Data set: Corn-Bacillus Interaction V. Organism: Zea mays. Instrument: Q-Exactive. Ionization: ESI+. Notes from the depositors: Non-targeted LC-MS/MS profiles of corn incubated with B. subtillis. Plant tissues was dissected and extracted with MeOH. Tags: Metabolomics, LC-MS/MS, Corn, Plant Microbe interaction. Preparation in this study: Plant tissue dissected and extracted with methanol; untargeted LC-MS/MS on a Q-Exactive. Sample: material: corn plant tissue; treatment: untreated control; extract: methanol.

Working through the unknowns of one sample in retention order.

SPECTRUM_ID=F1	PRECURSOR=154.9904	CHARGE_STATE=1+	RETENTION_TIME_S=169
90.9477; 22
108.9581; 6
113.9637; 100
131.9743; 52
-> Likely inorganic or metal-containing ion. (p = 0.80)

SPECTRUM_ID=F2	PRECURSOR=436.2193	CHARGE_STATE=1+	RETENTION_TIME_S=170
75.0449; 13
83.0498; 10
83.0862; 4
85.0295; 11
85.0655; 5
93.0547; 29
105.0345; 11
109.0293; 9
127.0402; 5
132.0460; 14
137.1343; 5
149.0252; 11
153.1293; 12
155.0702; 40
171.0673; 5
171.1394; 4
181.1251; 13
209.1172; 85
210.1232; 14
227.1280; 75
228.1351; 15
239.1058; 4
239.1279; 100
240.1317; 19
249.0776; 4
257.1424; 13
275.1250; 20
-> Low-mass fragments fit 109.0293 C6H5O2+, 93.0547 C3H9O3+, 85.0295 C4H5O2+, 83.0498 C5H7O+, 75.0449 C3H7O2+. No formula scored well. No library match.

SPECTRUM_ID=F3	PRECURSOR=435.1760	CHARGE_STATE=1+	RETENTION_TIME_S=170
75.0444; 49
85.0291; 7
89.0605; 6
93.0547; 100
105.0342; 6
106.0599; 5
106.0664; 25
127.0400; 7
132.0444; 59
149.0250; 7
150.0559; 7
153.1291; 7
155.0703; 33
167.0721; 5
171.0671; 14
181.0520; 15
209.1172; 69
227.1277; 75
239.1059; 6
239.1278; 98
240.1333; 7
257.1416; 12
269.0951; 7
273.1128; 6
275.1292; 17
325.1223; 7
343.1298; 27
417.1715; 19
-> Likely formula C21H26N2O8 ([M+H]+, ion C21H27N2O8+). Class: Benzene and substituted derivatives. This scan alone may not settle the call. (p = 0.80).
Peaks:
- 75.0444 C3H7O2+
- 85.0291 C4H5O2+
- 89.0605 C4H9O2+
- 93.0547 C3H9O3+
- 105.0342 C7H5O+
- 127.0400 C6H7O3+
- 132.0444 C8H6NO+
- 150.0559 C8H8NO2+
- 155.0703 C8H11O3+
- 171.0671 C11H9NO+•
- 181.0520 C12H7NO+•
- 209.1172 C12H17O3+
- 227.1277 C12H19O4+
- 239.1059 C16H15O2+
- 239.1278 C13H19O4+
- 257.1416 C16H19NO2+•
- 269.0951 C20H13O+
- 273.1128 C16H17O4+
- 275.1292 C16H19O4+
- 343.1298 C18H19N2O5+
Chance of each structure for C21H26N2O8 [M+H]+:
- O=C(Nc1ccc(Cc2ccc(NC(=O)OCC(O)CO)cc2)cc1)OCC(O)CO (in silico) 15%
- other 85%

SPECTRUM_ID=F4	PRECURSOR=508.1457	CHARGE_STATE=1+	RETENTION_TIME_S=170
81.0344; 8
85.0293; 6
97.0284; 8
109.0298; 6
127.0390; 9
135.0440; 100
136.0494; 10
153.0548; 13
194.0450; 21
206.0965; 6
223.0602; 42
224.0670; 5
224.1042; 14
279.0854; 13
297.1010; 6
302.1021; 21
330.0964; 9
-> Best ion formula, uncertain: C23H26NO12+. (p = 0.56).
Peaks:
- 81.0344 C5H5O+
- 85.0293 C4H5O2+
- 97.0284 C5H5O2+
- 127.0390 C6H7O3+
- 135.0440 C8H7O2+
- 153.0548 C8H9O3+
- 194.0450 C9H8NO4+
- 206.0965 C15H12N+
- 223.0602 C11H11O5+
- 224.1042 C12H16O4+•
- 279.0854 C14H15O6+
- 302.1021 C16H16NO5+
- 330.0964 C17H16NO6+

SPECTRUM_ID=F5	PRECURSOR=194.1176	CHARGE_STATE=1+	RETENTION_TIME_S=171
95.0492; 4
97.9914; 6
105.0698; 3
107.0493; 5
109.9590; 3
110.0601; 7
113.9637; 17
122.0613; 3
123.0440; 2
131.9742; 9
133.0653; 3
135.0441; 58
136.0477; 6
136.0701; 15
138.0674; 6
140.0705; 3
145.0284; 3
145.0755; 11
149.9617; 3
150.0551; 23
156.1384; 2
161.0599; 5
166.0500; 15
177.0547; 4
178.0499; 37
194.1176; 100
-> Likely formula C11H15NO2 ([M+H]+, ion C11H16NO2+).

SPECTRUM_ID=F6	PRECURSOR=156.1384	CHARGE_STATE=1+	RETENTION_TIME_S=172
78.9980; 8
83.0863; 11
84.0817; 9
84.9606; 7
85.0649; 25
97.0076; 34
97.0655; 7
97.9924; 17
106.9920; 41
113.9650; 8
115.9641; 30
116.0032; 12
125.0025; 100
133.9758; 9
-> Best ion formula, uncertain: C9H18NO+. Possibly formed in the source. Some main peaks are unassigned, so the spectrum may be mixed.

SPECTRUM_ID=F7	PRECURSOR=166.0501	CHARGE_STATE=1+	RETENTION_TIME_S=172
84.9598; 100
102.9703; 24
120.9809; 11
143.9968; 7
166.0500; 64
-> Probably not a sample metabolite as such: calcium adduct ion, CaC2H12N3O3+. (p = 0.59)

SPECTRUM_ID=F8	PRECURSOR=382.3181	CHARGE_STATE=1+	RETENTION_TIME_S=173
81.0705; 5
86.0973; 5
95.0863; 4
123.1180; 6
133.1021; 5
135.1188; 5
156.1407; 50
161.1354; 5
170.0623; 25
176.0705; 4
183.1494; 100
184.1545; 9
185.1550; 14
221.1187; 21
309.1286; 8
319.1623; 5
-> Ion formula C20H40N5O2+; adduct and structure open. Another ion of the same compound would help confirm this.

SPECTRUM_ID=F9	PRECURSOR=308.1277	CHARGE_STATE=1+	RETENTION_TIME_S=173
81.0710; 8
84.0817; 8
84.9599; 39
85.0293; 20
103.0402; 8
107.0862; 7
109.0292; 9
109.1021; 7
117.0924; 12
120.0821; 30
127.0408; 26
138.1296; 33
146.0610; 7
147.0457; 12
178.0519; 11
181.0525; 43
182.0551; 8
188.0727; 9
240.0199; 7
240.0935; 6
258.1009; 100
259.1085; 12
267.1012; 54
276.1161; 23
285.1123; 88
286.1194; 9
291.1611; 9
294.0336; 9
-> Low-mass fragments fit 109.1021 C8H13+, 109.0292 C6H5O2+, 107.0862 C8H11+, 85.0293 C4H5O2+, 84.0817 C5H10N+, 81.0710 C6H9+. No formula scored well. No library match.

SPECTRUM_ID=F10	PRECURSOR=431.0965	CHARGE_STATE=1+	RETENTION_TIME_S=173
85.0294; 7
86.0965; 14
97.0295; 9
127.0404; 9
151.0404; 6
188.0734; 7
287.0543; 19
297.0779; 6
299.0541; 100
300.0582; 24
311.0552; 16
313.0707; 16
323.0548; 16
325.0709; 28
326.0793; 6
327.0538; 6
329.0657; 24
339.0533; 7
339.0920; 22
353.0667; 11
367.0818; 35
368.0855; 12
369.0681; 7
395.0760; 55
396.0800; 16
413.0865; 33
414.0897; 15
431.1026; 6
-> Neutral losses: H2O to 413.0865, 2 H2O to 395.0760, CH2O2 + H2O to 367.0818, C5H8O4 to 299.0541. Low-mass fragments fit 97.0295 C5H5O2+, 86.0965 C5H12N+, 85.0294 C4H5O2+. Formula candidates: C19H19ClF3N2O4+, score 0.27; C18H19F3N2O5P+, score 0.21. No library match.

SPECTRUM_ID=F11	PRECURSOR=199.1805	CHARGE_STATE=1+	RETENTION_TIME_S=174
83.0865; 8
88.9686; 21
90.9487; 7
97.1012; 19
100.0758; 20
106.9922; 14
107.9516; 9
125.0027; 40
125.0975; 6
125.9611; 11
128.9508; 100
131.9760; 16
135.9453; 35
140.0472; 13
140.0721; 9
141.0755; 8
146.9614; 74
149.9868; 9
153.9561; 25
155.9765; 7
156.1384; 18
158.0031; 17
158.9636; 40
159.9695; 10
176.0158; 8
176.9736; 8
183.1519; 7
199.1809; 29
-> Best ion formula, uncertain: C11H23N2O+. This spectrum alone may not be enough to confirm it. Some main peaks are unassigned, so the spectrum may be mixed.

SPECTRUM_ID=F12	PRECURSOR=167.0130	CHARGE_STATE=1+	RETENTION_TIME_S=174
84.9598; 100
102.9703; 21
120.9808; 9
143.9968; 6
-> Likely inorganic or metal-containing ion. (p = 0.80)

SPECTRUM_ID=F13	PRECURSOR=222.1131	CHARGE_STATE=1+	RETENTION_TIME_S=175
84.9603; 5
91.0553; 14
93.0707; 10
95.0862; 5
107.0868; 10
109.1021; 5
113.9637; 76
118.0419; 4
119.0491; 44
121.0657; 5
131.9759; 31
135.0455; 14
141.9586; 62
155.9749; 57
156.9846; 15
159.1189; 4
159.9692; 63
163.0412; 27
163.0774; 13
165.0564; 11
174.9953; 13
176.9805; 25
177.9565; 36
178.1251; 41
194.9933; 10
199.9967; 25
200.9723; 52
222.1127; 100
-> Ion formula C12H16NO3+; adduct and structure open. This scan alone may not settle the call. Some main peaks are unassigned, so the spectrum may be mixed.

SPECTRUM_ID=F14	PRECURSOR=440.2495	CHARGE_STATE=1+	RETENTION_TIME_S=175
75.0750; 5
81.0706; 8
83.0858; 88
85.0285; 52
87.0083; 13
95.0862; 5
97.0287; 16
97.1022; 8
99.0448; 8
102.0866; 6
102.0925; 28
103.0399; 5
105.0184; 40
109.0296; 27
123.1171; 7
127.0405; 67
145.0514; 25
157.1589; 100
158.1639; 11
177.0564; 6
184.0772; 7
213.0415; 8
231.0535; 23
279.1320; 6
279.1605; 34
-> Best ion formula, uncertain: C19H38NO10+. (p = 0.81).
Peaks:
- 81.0706 C6H9+
- 83.0858 C6H11+
- 85.0285 C4H5O2+
- 87.0083 C3H3O3+
- 95.0862 C7H11+
- 97.0287 C5H5O2+
- 97.1022 C7H13+
- 99.0448 C5H7O2+
- 103.0399 C4H7O3+
- 105.0184 C3H5O4+
- 123.1171 C9H15+
- 157.1589 C10H21O+
- 279.1605 C16H23O4+

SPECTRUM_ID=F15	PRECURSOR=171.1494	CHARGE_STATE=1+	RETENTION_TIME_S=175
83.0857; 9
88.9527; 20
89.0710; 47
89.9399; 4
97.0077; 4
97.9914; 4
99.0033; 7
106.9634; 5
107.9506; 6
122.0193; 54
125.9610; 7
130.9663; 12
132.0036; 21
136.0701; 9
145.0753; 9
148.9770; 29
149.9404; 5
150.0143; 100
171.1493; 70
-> Best ion formula, uncertain: C9H19N2O+. This spectrum alone may not be enough to confirm it. Some main peaks are unassigned, so the spectrum may be mixed.
